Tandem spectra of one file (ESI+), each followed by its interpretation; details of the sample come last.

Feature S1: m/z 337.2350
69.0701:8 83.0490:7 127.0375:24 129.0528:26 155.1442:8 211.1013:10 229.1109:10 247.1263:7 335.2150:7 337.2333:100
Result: Ion formula probably C18H34NaO4+. RT 7.8 min.

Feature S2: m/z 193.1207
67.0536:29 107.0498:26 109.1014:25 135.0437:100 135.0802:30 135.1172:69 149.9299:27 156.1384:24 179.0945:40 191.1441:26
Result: Low-mass fragments fit 135.1172 C10H15+, 109.1014 C8H13+, 67.0536 C5H7+. RT 7.6 min.

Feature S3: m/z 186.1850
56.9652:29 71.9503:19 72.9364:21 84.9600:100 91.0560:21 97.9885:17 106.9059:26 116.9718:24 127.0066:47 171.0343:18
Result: Ion formula probably C11H24NO+. Much of the strong signal is not assigned to this ion. RT 7.7 min.

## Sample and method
Source: Pseudomonas psychrophila
Strain: JB418
Extract: acetonitrile
Method: Bruker Impact II qTOF, 100% methanol
Medium: 10% cheese curd agar
Study: 20200311 Pseudomonas psychrophila sp JB418 MS2
Tags: Pseudomonas psychrophila
